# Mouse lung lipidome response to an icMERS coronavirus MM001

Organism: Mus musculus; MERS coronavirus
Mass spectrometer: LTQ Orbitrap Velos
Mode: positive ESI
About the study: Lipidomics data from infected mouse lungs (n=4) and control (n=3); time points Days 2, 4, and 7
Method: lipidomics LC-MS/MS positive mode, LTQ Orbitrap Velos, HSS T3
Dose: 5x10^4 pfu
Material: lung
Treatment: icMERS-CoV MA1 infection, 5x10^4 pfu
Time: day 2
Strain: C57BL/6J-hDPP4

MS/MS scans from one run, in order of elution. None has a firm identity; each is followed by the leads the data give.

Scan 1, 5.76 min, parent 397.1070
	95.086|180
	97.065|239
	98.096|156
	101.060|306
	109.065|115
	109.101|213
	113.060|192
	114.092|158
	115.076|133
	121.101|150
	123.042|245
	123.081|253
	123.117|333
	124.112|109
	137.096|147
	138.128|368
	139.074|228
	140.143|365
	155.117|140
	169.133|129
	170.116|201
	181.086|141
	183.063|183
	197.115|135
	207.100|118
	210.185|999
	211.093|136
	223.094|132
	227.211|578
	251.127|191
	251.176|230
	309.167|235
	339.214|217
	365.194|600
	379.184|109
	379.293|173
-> Low-mass fragments fit 140.143 C9H18N+, 138.128 C9H16N+, 124.112 C8H14N+, 123.117 C9H15+, 109.101 C8H13+, 98.096 C6H12N+, 95.086 C7H11+.

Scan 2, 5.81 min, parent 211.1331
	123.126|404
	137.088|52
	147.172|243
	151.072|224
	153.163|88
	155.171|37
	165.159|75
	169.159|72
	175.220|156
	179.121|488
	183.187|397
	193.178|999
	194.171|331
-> The ion is C12H19O3+. This scan alone may not settle the call. Some main peaks are unassigned, so the spectrum may be mixed.

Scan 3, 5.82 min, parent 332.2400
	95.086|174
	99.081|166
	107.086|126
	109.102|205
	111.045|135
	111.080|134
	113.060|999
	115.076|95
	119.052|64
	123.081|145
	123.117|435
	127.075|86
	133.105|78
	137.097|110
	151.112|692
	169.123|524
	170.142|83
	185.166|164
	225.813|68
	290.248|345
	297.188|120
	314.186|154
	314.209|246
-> Tentative formulas, best first: C17H34NO5+ (79% of fragment height). Low-mass fragments fit 123.117 C9H15+, 109.102 C8H13+, 107.086 C8H11+, 95.086 C7H11+.

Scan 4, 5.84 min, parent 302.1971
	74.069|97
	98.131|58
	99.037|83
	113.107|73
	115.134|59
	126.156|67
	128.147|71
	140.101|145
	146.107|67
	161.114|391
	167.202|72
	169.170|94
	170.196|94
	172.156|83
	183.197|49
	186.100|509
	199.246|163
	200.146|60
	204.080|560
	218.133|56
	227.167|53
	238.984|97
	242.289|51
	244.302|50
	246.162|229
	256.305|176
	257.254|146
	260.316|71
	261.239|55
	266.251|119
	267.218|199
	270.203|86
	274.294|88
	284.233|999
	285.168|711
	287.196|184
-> Low-mass fragments fit 169.170 C10H21N2+, 113.107 C6H13N2+.

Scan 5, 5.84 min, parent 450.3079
	95.085|340 [C7H11+]
	97.065|750 [C6H9O+]
	98.097|248 [C6H12N+]
	99.044|544 [C5H7O2+]
	99.080|203 [C6H11O+]
	101.060|409 [C5H9O2+]
	107.085|187 [C8H11+]
	109.101|252 [C8H13+]
	111.080|289 [C7H11O+]
	113.060|991 [C6H9O2+]
	115.076|352 [C6H11O2+]
	121.101|308 [C9H13+]
	123.081|999 [C8H11O+]
	123.118|258 [C9H15+]
	128.004|126
	130.160|163 [C8H20N+]
	164.107|172 [C10H14NO+]
	190.087|780 [C11H12NO2+]
	257.071|163
	287.340|161
	290.209|205 [C16H29NNaO2+]
	292.202|683
	308.216|193
	338.231|461
	377.184|135
	387.249|674
	392.275|391
	405.213|143
	432.354|286
-> Ion formula probably C26H41N3NaO2+.
Possible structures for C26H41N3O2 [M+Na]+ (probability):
  0.07 N=C(N)C1CCCN1C(=O)c1ccc(CCCCCCCOCC2CCCCC2)cc1
  0.06 CCCNC(=O)N(C1CC1)C1CCC2C3CCC4N(C)C(=O)C=CC4(C)C3CCC21C
  0.03 CC(C)NC(=O)N(C1CC1)C1CCC2C3CCC4N(C)C(=O)C=CC4(C)C3CCC21C
  0.84 other

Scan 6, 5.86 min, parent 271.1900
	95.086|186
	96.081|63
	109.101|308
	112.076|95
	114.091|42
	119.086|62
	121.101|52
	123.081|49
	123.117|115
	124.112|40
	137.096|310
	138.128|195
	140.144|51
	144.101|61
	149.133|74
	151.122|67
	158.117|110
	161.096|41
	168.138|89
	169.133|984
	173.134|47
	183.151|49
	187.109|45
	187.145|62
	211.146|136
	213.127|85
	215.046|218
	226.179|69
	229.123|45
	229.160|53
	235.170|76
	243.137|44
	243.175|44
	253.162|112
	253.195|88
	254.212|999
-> Ion formula probably C15H27O4+. This spectrum alone may not be enough to confirm it.

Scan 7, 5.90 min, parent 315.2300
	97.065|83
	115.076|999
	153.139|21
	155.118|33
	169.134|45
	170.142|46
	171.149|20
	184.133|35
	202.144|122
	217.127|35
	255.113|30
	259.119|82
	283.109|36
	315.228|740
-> Tentative formulas, best first: C16H31N2O4+ (71% of fragment height).

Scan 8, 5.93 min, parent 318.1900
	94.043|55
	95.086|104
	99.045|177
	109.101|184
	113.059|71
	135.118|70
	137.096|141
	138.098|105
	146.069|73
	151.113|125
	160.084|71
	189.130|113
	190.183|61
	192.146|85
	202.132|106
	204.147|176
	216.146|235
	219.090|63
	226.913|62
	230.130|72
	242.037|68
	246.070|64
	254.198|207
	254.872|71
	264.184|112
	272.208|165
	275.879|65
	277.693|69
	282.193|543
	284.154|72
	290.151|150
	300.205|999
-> Low-mass fragments fit 135.118 C10H15+, 109.101 C8H13+, 95.086 C7H11+.

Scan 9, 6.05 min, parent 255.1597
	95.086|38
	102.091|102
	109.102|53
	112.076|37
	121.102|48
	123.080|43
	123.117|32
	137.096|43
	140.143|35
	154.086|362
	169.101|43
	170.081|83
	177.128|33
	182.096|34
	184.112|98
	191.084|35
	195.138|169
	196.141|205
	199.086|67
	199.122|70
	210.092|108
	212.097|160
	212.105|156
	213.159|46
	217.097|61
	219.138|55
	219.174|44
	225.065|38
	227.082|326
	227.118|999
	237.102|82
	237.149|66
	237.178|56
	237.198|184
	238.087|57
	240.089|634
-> Ion formula probably C14H23O4+. This spectrum alone may not be enough to confirm it.

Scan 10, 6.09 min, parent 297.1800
	102.084|101
	195.148|52 [C11H19N2O+]
	196.098|999 [C10H14NO3+]
	196.886|26
	199.157|21
	251.177|22
	253.186|239
	261.203|22
	279.203|208
-> The ion is C15H25N2O4+. This scan alone may not settle the call.

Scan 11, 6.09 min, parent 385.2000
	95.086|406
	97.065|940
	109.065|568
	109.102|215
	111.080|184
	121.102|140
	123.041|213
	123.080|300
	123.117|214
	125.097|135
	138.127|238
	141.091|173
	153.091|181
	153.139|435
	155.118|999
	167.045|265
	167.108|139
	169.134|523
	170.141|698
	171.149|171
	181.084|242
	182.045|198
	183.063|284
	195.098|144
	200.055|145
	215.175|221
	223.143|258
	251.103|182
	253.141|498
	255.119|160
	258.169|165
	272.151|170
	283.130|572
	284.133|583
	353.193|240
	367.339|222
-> Low-mass fragments fit 153.139 C9H17N2+, 123.117 C9H15+, 121.102 C9H13+, 109.102 C8H13+, 95.086 C7H11+.

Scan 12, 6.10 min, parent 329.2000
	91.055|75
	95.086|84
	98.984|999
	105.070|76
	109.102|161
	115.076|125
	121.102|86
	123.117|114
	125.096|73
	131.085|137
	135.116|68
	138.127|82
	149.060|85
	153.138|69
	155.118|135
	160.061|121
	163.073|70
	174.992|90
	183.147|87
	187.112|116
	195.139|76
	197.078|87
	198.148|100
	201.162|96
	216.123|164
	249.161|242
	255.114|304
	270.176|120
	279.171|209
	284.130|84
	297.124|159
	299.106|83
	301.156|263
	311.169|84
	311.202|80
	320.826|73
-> Low-mass fragments fit 123.117 C9H15+, 121.102 C9H13+, 109.102 C8H13+, 105.070 C8H9+, 95.086 C7H11+, 91.055 C7H7+.

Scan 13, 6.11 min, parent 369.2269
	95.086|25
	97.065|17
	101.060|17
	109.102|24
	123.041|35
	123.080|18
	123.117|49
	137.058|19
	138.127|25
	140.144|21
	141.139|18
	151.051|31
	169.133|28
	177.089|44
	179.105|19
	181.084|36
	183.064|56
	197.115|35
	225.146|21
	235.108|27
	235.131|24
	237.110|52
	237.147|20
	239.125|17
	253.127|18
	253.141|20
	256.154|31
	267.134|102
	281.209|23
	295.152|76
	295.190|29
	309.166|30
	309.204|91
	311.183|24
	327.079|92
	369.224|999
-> Low-mass fragments fit 141.139 C8H17N2+, 140.144 C9H18N+, 123.117 C9H15+, 109.102 C8H13+, 95.086 C7H11+.

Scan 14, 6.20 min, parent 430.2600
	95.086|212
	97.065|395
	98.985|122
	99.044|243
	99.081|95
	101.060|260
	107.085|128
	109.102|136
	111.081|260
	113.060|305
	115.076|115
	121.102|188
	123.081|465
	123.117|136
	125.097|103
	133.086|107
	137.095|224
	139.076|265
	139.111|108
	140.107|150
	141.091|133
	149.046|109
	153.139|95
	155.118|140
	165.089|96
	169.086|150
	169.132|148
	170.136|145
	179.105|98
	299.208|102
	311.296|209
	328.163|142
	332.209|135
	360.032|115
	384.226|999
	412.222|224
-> Low-mass fragments fit 153.139 C9H17N2+, 123.117 C9H15+, 121.102 C9H13+, 109.102 C8H13+, 95.086 C7H11+.

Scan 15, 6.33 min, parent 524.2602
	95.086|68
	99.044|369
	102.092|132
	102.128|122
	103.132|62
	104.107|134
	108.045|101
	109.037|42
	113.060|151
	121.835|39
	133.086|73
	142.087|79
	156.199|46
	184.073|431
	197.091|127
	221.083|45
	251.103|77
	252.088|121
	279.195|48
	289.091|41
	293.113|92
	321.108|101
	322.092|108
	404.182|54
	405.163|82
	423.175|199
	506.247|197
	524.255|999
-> Tentative formulas, best first: C25H38N3O9+ (97% of fragment height). Low-mass fragments fit 104.107 C5H14NO+, 102.128 C6H16N+, 95.086 C7H11+. Often a marker: 104.107 (choline); isomers are possible.

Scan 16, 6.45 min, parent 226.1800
	92.051|21
	97.008|21
	97.066|21 [C6H9O+]
	98.060|221 [C5H8NO+]
	107.087|33
	127.966|28
	138.100|20
	150.128|135 [C10H16N+]
	152.117|26
	155.118|21
	163.149|46 [C12H19+]
	166.132|31
	166.159|44 [C11H20N+]
	167.153|55
	177.929|22
	180.175|88 [C12H22N+]
	181.158|37 [C12H21O+]
	181.178|229
	182.048|19
	182.154|83 [C11H20NO+]
	194.155|40 [C12H20NO+]
	208.144|43
	208.170|159 [C13H22NO+]
	208.189|43
	209.173|302
	226.180|999 [C13H24NO2+ (precursor)]
-> Ion formula probably C13H24NO2+.
